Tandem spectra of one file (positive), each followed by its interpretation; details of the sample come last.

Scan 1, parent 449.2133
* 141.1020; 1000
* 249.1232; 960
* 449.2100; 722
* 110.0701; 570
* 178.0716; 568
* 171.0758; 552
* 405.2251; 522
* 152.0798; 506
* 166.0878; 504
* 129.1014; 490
Small ions: 171.0758 C7H11N2O3+. No confident formula. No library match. RT 1.8 min.

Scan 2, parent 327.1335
* 136.0759; 1000 "C8H10NO+"
* 107.0494; 818 "C7H7O+"
* 254.1153; 263
* 229.1551; 257
* 113.0330; 207
* 114.0423; 202
* 119.0489; 199 "C8H7O+"
* 146.0573; 176
* 221.0923; 173 "C11H13N2O3+"
* 152.0726; 148
Ion C18H19N2O4+, likely [M+H]+ of C18H18N2O4; structure open. Likely class: Carboxylic acids and derivatives. RT 1.9 min.
Candidates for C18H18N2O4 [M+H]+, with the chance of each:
- O=C1NC(Cc2ccc(O)cc2)C(=O)NC1Cc1ccc(O)cc1, p=49%
- not listed, p=51%

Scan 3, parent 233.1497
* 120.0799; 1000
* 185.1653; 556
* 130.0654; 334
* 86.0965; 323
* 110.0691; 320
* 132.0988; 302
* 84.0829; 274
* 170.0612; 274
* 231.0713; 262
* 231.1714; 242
Small ions: 86.0965 C5H12N+. Possible markers: 86.0965 (leucine or isoleucine immonium). Candidate ion formulas, none certain: C10H21N2O4+ 0.16. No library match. RT 1.3 min.

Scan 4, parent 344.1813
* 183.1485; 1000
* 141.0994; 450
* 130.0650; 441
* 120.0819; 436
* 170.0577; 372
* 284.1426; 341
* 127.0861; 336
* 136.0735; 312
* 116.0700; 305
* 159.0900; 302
Small ions: 130.0650 C9H8N+, 116.0700 C5H10NO2+. Possible markers: 130.0650 (indole methylene). No confident formula. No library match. RT 1.3 min.

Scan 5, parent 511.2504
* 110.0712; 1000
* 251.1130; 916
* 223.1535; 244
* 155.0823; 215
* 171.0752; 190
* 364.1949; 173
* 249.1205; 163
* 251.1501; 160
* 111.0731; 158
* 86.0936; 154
No confident formula. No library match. RT 1.7 min.

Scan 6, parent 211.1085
* 149.1078; 1000 "C9H13N2+ (loss of CH2O3)"
* 135.0912; 605 "C8H11N2+ (loss of C2H4O3)"
* 123.0918; 542 "C7H11N2+ (loss of C3H4O3)"
* 122.0829; 464 "C7H10N2+•"
* 147.0946; 352
* 177.1037; 326
* 113.1068; 302 "C6H13N2+ (loss of C4H2O3)"
* 150.1103; 232
* 121.0753; 205 "C7H9N2+ (loss of C3H6O3)"
* 193.0759; 193
Ion C10H15N2O3+, likely [M+H]+ of C10H14N2O3; structure open. RT 0.7 min.

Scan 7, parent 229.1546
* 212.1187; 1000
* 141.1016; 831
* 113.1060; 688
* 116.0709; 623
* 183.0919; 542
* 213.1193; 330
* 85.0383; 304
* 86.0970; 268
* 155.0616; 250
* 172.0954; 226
Tentative composition C11H21N2O3+. RT 0.9 min.

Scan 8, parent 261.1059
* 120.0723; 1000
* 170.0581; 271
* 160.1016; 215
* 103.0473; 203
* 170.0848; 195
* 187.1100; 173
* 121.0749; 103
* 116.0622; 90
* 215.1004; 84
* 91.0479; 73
Candidate ion formulas, none certain: C14H17N2OS+ 0.33. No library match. RT 2.5 min.

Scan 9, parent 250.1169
* 110.0707; 1000 "C5H8N3+"
* 178.1322; 326 "C8H17N3Na+ (loss of C2O3)"
* 82.0522; 176
* 234.1291; 173
* 84.0799; 171 "C5H10N+"
* 209.1258; 168
* 129.1026; 167 "C6H13N2O+"
* 95.0598; 165 "C5H7N2+"
* 131.0688; 158
* 132.0801; 158 "C9H10N+"
Tentative composition C10H17N3NaO3+. Another ion of the same compound would help confirm this. RT 0.7 min.

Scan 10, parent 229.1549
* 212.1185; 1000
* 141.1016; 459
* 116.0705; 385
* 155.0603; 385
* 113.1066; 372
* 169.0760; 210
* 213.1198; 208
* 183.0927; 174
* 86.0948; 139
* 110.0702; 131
Tentative composition C11H21N2O3+. A better scan would help confirm this. Much of the strong signal is not assigned to this ion. RT 0.9 min.

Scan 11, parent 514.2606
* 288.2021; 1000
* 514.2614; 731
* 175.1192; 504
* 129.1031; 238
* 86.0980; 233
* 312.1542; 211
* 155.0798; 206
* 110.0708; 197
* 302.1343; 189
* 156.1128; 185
Small ions: 110.0708 C5H8N3+. Possible markers: 110.0708 (histidine immonium). No confident formula. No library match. RT 1.1 min.

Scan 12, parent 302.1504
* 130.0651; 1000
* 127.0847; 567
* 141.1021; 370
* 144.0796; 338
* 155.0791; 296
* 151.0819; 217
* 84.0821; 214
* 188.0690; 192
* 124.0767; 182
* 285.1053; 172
Tentative composition C16H20N3O3+. A better scan would help confirm this. RT 2.1 min.

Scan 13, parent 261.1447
* 84.0439; 1000 "C4H6NO+"
* 198.1126; 679 "C10H16NO3+ (loss of CH5NO2)"
* 86.0960; 678 "C5H12N+"
* 142.0495; 506 "C6H8NO3+"
* 110.0706; 375
* 130.0500; 323 "C5H8NO3+"
* 120.0805; 263 "C8H10N+"
* 114.0558; 256
* 158.9778; 187
* 152.1060; 179 "C9H14NO+"
[M+H]+ of C11H20N2O5; a weak lead is CC(C)CC(NC(CCC(N)=O)C(=O)O)C(=O)O or something close to it. Likely class: Carboxylic acids and derivatives. RT 1.0 min.
Candidates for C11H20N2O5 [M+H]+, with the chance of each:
- CC(C)CC(NC(CCC(N)=O)C(=O)O)C(=O)O, p=50%
- gamma-Glutamylleucine, CC(C)CC(NC(=O)CCC(N)C(=O)O)C(=O)O, p=31%
- gamma-Glu-Ile, CCC(C)C(NC(=O)CCC(N)C(=O)O)C(=O)O, p=4%
- not listed, p=15%

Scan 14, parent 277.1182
* 120.0807; 1000 "C8H10N+"
* 186.0917; 175 "C12H12NO+ (loss of C2H5NO3)"
* 233.1161; 171
* 103.0540; 165 "C8H7+"
* 121.0840; 154
* 231.1136; 133 "C13H15N2O2+ (loss of CH2O2)"
* 104.0560; 119
* 84.0422; 97
* 129.0994; 81
* 152.0592; 74
Ion C14H17N2O4+, likely [M+H]+ of C14H16N2O4; structure open. Likely class: Carboxylic acids and derivatives. RT 2.3 min.

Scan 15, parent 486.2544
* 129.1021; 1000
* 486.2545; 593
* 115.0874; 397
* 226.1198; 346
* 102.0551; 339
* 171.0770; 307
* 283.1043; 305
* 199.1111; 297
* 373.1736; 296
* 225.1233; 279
Small ions: 115.0874 C5H11N2O+, 102.0551 C4H8NO2+. No confident formula. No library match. RT 1.4 min.

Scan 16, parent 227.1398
* 137.1071; 1000 "C8H13N2+ (loss of C3H6O3)"
* 141.1030; 764 "C7H13N2O+ (loss of C4H6O2)"
* 227.1393; 746 "precursor"
* 122.0835; 725 "C7H10N2+•"
* 191.1183; 607 "C11H15N2O+ (loss of 2 H2O)"
* 149.1073; 573 "C9H13N2+ (loss of C2H6O3)"
* 114.0903; 534 "C6H12NO+"
* 113.1074; 472 "C6H13N2+"
* 86.0615; 458
* 210.0769; 430
Ion C11H19N2O3+, likely [M+H]+ of C11H18N2O3; structure open. A better scan would help confirm this. RT 1.3 min.

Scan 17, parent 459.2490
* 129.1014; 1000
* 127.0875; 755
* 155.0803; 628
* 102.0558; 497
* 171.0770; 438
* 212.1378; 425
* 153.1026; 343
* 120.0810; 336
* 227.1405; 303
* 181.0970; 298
Small ions: 153.1026 C8H13N2O+, 120.0810 C8H10N+, 102.0558 C4H8NO2+. Possible markers: 120.0810 (phenylalanine immonium). No confident formula. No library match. RT 2.1 min.

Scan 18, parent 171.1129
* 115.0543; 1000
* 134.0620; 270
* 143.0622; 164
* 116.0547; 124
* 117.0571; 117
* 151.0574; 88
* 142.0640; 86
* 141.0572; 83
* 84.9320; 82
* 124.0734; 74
Tentative composition C8H15N2O2+. Much of the strong signal is not assigned to this ion. RT 0.9 min.

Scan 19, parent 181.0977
* 181.0980; 1000 "precursor"
* 125.0704; 898 "C6H9N2O+ (loss of C3H4O)"
* 135.0920; 483 "C8H11N2+ (loss of CH2O2)"
* 109.0745; 268
* 126.0742; 196
* 136.0979; 152
* 133.0776; 137
* 122.0863; 135
* 97.9689; 100
* 78.0336; 97 "C5H4N+"
Tentative composition C9H13N2O2+. RT 2.3 min.

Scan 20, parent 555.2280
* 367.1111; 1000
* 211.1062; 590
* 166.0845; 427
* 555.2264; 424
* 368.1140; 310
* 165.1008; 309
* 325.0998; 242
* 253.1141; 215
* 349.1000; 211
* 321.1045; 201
Ion C22H36N4NaO11+, likely [M+Na]+ of C22H36N4O11; structure open. RT 1.4 min.
Candidates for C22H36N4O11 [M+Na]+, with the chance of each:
- CC(=O)NCCCCC(NC(=O)CC(O)(CC(=O)NC(CCCCNC(C)=O)C(=O)O)C(=O)O)C(=O)O (in silico), p=20%
- not listed, p=80%

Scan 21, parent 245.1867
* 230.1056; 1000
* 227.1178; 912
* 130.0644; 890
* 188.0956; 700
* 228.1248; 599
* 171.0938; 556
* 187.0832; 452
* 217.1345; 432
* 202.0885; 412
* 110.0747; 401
No confident formula. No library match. RT 2.2 min.

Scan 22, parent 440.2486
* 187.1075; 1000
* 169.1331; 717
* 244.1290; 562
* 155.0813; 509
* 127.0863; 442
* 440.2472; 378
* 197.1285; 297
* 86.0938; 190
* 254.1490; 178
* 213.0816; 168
No confident formula. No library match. RT 2.0 min.

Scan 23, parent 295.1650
* 136.0756; 1000 "C8H10NO+"
* 119.0479; 352
* 91.0537; 333 "C7H7+"
* 150.0778; 264 "C8H10N2O+•"
* 137.0775; 213
* 123.0801; 197 "C8H11O+"
* 120.0788; 190
* 122.0706; 139
* 219.1188; 121
* 84.0800; 118 "C5H10N+"
[M+H]+ of C15H22N2O4; a weak lead is H-Tyr-Ile-OH, CCC(C)C(NC(=O)C(N)Cc1ccc(O)cc1)C(=O)O or something close to it. Likely class: Carboxylic acids and derivatives. RT 1.9 min.

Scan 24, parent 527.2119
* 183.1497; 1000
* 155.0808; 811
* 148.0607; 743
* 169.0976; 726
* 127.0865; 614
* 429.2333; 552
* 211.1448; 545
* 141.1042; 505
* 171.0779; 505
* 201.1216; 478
Mass differences fit H3PO4 to 429.2333. No confident formula. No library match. RT 2.1 min.

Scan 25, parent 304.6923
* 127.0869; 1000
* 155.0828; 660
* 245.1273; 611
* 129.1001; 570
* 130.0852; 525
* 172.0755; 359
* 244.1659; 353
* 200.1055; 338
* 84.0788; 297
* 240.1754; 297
No confident formula. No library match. RT 1.6 min.

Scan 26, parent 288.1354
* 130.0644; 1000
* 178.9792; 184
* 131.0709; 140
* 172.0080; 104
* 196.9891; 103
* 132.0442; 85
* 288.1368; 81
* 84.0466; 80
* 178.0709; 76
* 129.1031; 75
Small ions: 131.0709 C6H11O3+, 130.0644 C9H8N+. Possible markers: 130.0644 (indole methylene). Candidate ion formulas, none certain: C15H18N3O3+ 0.35. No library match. RT 2.2 min.

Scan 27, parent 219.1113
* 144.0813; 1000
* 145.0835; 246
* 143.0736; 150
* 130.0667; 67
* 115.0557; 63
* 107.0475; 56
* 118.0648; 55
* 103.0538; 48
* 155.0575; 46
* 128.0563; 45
Small ions: 144.0813 C10H10N+, 118.0648 C8H8N+. No confident formula. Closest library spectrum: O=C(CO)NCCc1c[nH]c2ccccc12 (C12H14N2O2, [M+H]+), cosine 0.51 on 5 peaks; too weak to name it. RT 1.5 min.

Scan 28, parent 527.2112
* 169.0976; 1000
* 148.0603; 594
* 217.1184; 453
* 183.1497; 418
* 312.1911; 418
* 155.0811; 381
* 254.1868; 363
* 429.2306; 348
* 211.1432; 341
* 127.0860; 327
No confident formula. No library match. RT 2.2 min.

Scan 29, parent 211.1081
* 149.1076; 1000 "C9H13N2+ (loss of CH2O3)"
* 150.1117; 209
* 122.0835; 161 "C7H10N2+•"
* 191.1179; 153
* 113.1078; 113 "C6H13N2+ (loss of C4H2O3)"
* 163.1234; 111
* 121.0774; 102
* 209.1271; 93
* 141.1027; 89 "C7H13N2O+ (loss of C3H2O2)"
* 193.0759; 85
Tentative composition C10H15N2O3+. RT 0.7 min.

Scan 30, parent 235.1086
* 120.0798; 1000 "C8H10N+"
* 91.0536; 190 "C7H7+"
* 130.0647; 163 "C9H8N+"
* 144.0799; 150 "C10H10N+ (loss of C2H5NO3)"
* 114.0429; 128
* 121.0851; 125
* 213.0072; 100
* 103.0531; 99
* 113.0362; 81
* 235.1094; 81 "precursor"
Tentative composition C12H15N2O3+. Likely class: Carboxylic acids and derivatives. RT 1.3 min.

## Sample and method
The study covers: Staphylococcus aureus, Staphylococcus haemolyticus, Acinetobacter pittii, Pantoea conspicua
Acquired on: maXis
Material: bacterial isolate extract
Method: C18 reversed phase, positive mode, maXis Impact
Extract: 50% methanol
Title: Metabolome vs Metagenome Project
